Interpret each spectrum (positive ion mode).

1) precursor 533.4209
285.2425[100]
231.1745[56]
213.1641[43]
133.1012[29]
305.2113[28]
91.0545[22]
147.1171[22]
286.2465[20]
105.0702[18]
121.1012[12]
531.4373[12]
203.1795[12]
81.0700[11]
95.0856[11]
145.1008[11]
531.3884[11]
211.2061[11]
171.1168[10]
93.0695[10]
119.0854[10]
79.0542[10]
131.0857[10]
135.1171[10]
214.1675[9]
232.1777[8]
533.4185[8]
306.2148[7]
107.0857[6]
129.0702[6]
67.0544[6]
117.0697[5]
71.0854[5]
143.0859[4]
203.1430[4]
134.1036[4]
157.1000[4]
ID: Tentative composition C33H57O5+. It comes off at 1266 s.
Peak formulas, by exact mass: 533.4185 C33H57O5+ precursor; 305.2113 C19H29O3+; 285.2425 C17H33O3+; 231.1745 C16H23O+; 213.1641 C16H21+; 211.2061 C14H27O+; 203.1795 C15H23+; 203.1430 C14H19O+; 171.1168 C13H15+; 147.1171 C11H15+; 145.1008 C11H13+; 143.0859 C11H11+; 135.1171 C10H15+; 133.1012 C10H13+; 131.0857 C10H11+; 129.0702 C10H9+; 121.1012 C9H13+; 119.0854 C9H11+; 117.0697 C9H9+; 107.0857 C8H11+; 105.0702 C8H9+; 95.0856 C7H11+; 93.0695 C7H9+; 91.0545 C7H7+; 81.0700 C6H9+; 79.0542 C6H7+; 71.0854 C5H11+; 67.0544 C5H7+

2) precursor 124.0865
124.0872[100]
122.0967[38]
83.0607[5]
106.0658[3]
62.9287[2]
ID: Tentative composition C6H10N3+. A better scan would help confirm this. It comes off at 1267 s.

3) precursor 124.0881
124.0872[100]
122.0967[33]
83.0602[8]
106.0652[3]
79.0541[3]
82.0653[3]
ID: C6H10N3+; most likely C6H9N3 as [M+H]+. No structure assigned. It comes off at 1273 s.

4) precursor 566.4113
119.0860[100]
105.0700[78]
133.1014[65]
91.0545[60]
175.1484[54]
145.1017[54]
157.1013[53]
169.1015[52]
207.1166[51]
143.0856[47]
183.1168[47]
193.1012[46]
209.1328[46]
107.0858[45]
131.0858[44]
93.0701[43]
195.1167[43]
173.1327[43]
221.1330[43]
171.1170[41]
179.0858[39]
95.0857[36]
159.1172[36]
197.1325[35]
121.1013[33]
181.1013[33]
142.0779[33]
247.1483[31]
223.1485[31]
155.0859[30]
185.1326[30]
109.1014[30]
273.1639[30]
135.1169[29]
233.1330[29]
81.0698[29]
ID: Small ions: 173.1327 C13H17+, 171.1170 C13H15+, 169.1015 C13H13+, 159.1172 C12H15+, 157.1013 C12H13+, 155.0859 C12H11+, 145.1017 C11H13+, 143.0856 C11H11+, 135.1169 C10H15+, 133.1014 C10H13+, 131.0858 C10H11+, 121.1013 C9H13+, 119.0860 C9H11+, 109.1014 C8H13+, 107.0858 C8H11+, 105.0700 C8H9+, 95.0857 C7H11+, 93.0701 C7H9+, 91.0545 C7H7+, 81.0698 C6H9+. Often a marker: 91.0545 (benzyl or tropylium); isomers are possible. Candidate ion formulas, none certain: C38H52N3O+ 0.38. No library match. It comes off at 1278 s.

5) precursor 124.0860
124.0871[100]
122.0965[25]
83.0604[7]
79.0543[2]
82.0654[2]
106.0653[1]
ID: C6H10N3+; most likely C6H9N3 as [M+H]+. No structure assigned. It comes off at 1278 s.

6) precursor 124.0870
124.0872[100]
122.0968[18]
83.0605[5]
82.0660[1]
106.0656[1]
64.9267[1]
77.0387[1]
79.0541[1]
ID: Tentative composition C6H10N3+. It comes off at 1279 s.

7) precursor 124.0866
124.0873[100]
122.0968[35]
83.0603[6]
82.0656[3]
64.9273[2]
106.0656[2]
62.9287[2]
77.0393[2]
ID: Tentative composition C6H10N3+. It comes off at 1281 s.

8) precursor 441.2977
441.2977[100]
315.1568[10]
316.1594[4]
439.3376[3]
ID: C26H42NaO4+; most likely C26H42O4 as [M+Na]+. No structure assigned. Estimated probability 0.85. It comes off at 1287 s.
Ranked candidates for C26H42O4 [M+Na]+: Diisononyl phthalate, CC(C)CCCCCCOC(=O)c1ccccc1C(=O)OCCCCCCC(C)C, p=0.30; bis(2,5-dimethylheptyl) benzene-1,2-dicarboxylate, CCC(C)CCC(C)COC(=O)c1ccccc1C(=O)OCC(C)CCC(C)CC, p=0.06; bis(2-ethylheptyl) benzene-1,2-dicarboxylate, CCCCCC(CC)COC(=O)c1ccccc1C(=O)OCC(CC)CCCCC, p=0.05; bis(2-methyloctyl) benzene-1,2-dicarboxylate, CCCCCCC(C)COC(=O)c1ccccc1C(=O)OCC(C)CCCCCC, p=0.04; Dinonyl phthalate, CCCCCCCCCOC(=O)c1ccccc1C(=O)OCCCCCCCCC, p=0.04; other, p=0.51
Peak formulas, by exact mass: 441.2977 C26H42NaO4+ precursor; 315.1568 C17H24NaO4+

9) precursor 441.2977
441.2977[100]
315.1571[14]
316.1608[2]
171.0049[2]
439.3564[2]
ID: [M+Na]+ of C26H42O4; a weak lead is Diisononyl phthalate, CC(C)CCCCCCOC(=O)c1ccccc1C(=O)OCCCCCCC(C)C or something close to it. Estimated probability 0.52. It comes off at 1291 s.
Ranked candidates for C26H42O4 [M+Na]+: Diisononyl phthalate, CC(C)CCCCCCOC(=O)c1ccccc1C(=O)OCCCCCCC(C)C, p=0.52; Bis(3,5,5-trimethylhexyl) phthalate, CC(CCOC(=O)c1ccccc1C(=O)OCCC(C)CC(C)(C)C)CC(C)(C)C, p=0.12; bis(2,4-dimethylheptyl) benzene-1,2-dicarboxylate, CCCC(C)CC(C)COC(=O)c1ccccc1C(=O)OCC(C)CC(C)CCC, p=0.08; Dinonyl phthalate, CCCCCCCCCOC(=O)c1ccccc1C(=O)OCCCCCCCCC, p=0.05; Di(2,6-dimethyl-4-heptyl) phthalate, CC(C)CC(CC(C)C)OC(=O)c1ccccc1C(=O)OC(CC(C)C)CC(C)C, p=0.04; other, p=0.19
Peak formulas, by exact mass: 441.2977 C26H42NaO4+ precursor; 315.1571 C17H24NaO4+

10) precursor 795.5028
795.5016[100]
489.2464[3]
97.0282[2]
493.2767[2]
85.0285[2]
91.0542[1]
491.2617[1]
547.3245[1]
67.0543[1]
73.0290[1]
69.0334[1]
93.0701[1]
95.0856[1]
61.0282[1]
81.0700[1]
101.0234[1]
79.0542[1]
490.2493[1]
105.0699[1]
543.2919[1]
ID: Small ions: 105.0699 C8H9+, 101.0234 C4H5O3+, 97.0282 C5H5O2+, 95.0856 C7H11+, 93.0701 C7H9+, 91.0542 C7H7+, 85.0285 C4H5O2+, 81.0700 C6H9+, 79.0542 C6H7+, 73.0290 C3H5O2+, 69.0334 C4H5O+, 67.0543 C5H7+, 61.0282 C2H5O2+. Often a marker: 91.0542 (benzyl or tropylium); isomers are possible. Formula: undetermined. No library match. It comes off at 1292 s.

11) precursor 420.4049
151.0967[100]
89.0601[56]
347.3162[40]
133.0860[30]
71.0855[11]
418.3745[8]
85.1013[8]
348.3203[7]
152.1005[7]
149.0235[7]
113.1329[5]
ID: [M+NH4]+ of C24H50O4; a weak lead is 2-[2-(2-octadecoxyethoxy)ethoxy]ethanol, CCCCCCCCCCCCCCCCCCOCCOCCOCCO or something close to it. Estimated probability 0.61. It comes off at 1292 s.
Ranked candidates for C24H50O4 [M+NH4]+: 2-[2-(2-octadecoxyethoxy)ethoxy]ethanol, CCCCCCCCCCCCCCCCCCOCCOCCOCCO, p=0.61; CC(C)CCCCCCCCCCCCCCCOCCOCCOCCO (in silico), p=0.03; other, p=0.36
Peak formulas, by exact mass: 347.3162 C20H43O4+ (loss of C4H11N); 151.0967 C6H15O4+; 113.1329 C8H17+; 85.1013 C6H13+; 71.0855 C5H11+

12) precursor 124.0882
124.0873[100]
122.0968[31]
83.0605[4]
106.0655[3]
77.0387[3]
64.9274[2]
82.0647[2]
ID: Small ions: 83.0605 C4H7N2+, 82.0647 C5H8N+, 77.0387 C6H5+. Formula: undetermined. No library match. It comes off at 1294 s.

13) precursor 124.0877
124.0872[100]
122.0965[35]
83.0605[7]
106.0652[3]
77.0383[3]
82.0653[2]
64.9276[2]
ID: Tentative composition C6H10N3+. It comes off at 1295 s.

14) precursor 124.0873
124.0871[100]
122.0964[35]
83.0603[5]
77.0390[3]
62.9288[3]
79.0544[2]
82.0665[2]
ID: Tentative composition C6H10N3+. It comes off at 1296 s.

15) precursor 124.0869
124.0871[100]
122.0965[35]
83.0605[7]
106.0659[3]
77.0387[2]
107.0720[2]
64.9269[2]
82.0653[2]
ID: Tentative composition C6H10N3+. It comes off at 1300 s.

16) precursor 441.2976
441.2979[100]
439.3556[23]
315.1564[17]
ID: Composition C26H42NaO4+; not identified further. A better scan would help confirm this. It comes off at 1300 s.

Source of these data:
Species: Pseudo-nitzschia multistriata
Instrument: Bruker Daltonics maXis series
Sample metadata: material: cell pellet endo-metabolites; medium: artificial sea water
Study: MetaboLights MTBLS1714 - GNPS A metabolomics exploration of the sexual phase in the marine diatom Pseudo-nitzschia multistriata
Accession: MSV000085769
